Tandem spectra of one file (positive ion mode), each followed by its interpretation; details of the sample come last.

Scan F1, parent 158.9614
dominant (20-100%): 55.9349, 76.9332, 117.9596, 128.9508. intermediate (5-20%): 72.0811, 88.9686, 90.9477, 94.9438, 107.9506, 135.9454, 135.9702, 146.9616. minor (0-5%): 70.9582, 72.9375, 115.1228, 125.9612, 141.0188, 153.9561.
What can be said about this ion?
Likely inorganic or metal-containing ion. Confidence 0.80. Observed at 9.8 min.

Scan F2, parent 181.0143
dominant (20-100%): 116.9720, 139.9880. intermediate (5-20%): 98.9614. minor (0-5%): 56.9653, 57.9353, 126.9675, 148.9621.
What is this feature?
Likely inorganic or metal-containing ion. Confidence 0.80. Observed at 9.8 min.

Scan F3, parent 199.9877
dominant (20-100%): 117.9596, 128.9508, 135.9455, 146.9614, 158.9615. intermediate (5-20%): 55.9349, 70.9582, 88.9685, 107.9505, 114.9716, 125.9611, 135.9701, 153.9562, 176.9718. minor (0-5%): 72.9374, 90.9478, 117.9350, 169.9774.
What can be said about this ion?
Likely inorganic or metal-containing ion. Confidence 0.80. Observed at 9.8 min.

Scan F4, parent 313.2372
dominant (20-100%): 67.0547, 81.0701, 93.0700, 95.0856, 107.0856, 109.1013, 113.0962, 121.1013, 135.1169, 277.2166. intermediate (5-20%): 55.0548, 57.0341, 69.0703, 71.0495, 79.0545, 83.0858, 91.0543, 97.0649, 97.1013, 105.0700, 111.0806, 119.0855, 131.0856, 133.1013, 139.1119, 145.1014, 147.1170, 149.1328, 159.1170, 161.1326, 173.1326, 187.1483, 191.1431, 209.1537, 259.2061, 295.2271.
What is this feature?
Tentatively the lipid FA 18:1;O3 (C18H34O5, [M+H-H2O]+). Confidence 0.51. Observed at 9.9 min.
Fragment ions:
- 55.0548 C4H7+
- 57.0341 C3H5O+
- 67.0547 C5H7+
- 69.0703 C5H9+
- 71.0495 C4H7O+
- 79.0545 C6H7+
- 81.0701 C6H9+
- 83.0858 C6H11+
- 91.0543 C7H7+
- 93.0700 C7H9+
- 95.0856 C7H11+
- 97.0649 C6H9O+
- 97.1013 C7H13+
- 105.0700 C8H9+
- 107.0856 C8H11+
- 109.1013 C8H13+
- 111.0806 C7H11O+
- 113.0962 C7H13O+
- 119.0855 C9H11+
- 131.0856 C10H11+
- 133.1013 C10H13+
- 135.1169 C10H15+
- 139.1119 C9H15O+
- 145.1014 C11H13+
- 147.1170 C11H15+
- 149.1328 C11H17+
- 159.1170 C12H15+
- 161.1326 C12H17+
- 209.1537 C13H21O2+
- 259.2061 C18H27O+ (loss of 3 H2O)
- 277.2166 C18H29O2+ (loss of 2 H2O)
- 295.2271 C18H31O3+ (loss of H2O)

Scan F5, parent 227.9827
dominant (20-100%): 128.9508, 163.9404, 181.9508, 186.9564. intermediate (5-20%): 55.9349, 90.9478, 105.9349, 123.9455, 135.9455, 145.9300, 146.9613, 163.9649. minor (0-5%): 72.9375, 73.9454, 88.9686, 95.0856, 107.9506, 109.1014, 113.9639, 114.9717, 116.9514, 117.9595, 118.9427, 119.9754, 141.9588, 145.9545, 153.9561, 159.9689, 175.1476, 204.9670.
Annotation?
Likely inorganic or metal-containing ion. Confidence 0.80. Observed at 9.9 min.

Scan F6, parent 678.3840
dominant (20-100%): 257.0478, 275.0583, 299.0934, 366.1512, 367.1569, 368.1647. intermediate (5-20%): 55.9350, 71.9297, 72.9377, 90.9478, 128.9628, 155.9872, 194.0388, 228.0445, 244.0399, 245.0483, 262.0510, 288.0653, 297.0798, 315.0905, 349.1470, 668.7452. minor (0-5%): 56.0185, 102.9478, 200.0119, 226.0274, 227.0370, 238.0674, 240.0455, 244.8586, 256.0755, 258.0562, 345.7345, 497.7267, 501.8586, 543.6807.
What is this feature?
Tentative formulas, best first: C36H56NO11+ (score 0.40, explains 75%). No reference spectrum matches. Observed at 9.9 min.

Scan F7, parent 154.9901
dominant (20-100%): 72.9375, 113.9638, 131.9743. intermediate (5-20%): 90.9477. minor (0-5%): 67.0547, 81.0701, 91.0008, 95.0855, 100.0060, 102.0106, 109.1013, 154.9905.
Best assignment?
Likely inorganic or metal-containing ion. Confidence 0.80. Observed at 9.9 min.

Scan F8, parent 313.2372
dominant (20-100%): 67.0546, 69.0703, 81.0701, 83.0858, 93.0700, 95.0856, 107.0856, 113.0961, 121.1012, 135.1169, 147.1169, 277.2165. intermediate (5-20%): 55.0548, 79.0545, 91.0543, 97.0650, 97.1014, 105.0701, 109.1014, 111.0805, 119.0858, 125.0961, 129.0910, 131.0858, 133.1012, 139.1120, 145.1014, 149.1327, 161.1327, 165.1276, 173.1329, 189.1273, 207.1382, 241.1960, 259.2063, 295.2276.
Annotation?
Tentatively the lipid FA 18:1;O3 (C18H34O5, [M+H-H2O]+). Confidence 0.51. Observed at 10.0 min.
Fragment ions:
- 55.0548 C4H7+
- 67.0546 C5H7+
- 69.0703 C5H9+
- 79.0545 C6H7+
- 81.0701 C6H9+
- 83.0858 C6H11+
- 91.0543 C7H7+
- 93.0700 C7H9+
- 95.0856 C7H11+
- 97.0650 C6H9O+
- 97.1014 C7H13+
- 105.0701 C8H9+
- 107.0856 C8H11+
- 109.1014 C8H13+
- 111.0805 C7H11O+
- 113.0961 C7H13O+
- 119.0858 C9H11+
- 125.0961 C8H13O+
- 129.0910 C7H13O2+
- 131.0858 C10H11+
- 133.1012 C10H13+
- 135.1169 C10H15+
- 139.1120 C9H15O+
- 145.1014 C11H13+
- 147.1169 C11H15+
- 149.1327 C11H17+
- 161.1327 C12H17+
- 165.1276 C11H17O+
- 241.1960 C18H25+ (loss of H8O4)
- 259.2063 C18H27O+ (loss of 3 H2O)
- 277.2165 C18H29O2+ (loss of 2 H2O)
- 295.2276 C18H31O3+ (loss of H2O)

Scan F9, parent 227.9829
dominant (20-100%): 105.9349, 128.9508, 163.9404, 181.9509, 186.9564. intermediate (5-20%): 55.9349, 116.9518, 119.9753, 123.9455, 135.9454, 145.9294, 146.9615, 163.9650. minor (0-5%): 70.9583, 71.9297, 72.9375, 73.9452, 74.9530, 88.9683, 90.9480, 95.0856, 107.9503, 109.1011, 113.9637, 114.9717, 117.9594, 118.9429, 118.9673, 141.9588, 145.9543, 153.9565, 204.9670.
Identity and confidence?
Likely inorganic or metal-containing ion. Confidence 0.80. Observed at 10.0 min.

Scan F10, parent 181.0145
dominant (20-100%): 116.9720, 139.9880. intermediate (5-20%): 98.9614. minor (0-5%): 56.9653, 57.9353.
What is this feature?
Likely inorganic or metal-containing ion. Confidence 0.80. Observed at 10.0 min.

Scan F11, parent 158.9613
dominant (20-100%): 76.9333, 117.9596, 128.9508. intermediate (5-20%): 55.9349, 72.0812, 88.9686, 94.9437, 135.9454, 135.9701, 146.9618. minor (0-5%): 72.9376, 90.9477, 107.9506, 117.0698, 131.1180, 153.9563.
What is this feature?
Likely inorganic or metal-containing ion. Confidence 0.80. Observed at 10.0 min.

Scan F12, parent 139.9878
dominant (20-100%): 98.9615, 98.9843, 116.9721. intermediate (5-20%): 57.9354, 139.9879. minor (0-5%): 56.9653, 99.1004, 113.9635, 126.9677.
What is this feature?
Likely inorganic or metal-containing ion. Confidence 0.80. Observed at 10.0 min.

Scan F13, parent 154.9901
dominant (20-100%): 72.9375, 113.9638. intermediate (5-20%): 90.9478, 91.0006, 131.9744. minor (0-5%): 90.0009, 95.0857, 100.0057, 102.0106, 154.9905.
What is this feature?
Likely inorganic or metal-containing ion. Confidence 0.80. Observed at 10.0 min.

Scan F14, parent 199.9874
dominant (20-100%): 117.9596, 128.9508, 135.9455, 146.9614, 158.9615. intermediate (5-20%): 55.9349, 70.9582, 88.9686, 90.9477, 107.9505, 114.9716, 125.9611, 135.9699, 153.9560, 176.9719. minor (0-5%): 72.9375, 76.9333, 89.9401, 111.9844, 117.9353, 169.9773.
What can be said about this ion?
Likely inorganic or metal-containing ion. Confidence 0.80. Observed at 10.0 min.

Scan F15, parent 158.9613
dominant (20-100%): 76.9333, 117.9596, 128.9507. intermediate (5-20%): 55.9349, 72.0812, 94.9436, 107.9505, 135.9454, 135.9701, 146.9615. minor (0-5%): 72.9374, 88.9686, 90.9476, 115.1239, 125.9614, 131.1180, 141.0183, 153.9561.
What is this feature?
Likely inorganic or metal-containing ion. Confidence 0.80. Observed at 10.1 min.

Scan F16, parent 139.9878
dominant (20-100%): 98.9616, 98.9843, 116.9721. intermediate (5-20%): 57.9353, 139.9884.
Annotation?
Likely inorganic or metal-containing ion. Confidence 0.80. Observed at 10.1 min.

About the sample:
Acquired on: Q Exactive
Method: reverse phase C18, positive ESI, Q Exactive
Extract: methanol-water 1:1
Material: Lettuce
Data set: Burger ingredients common human diet
Keywords: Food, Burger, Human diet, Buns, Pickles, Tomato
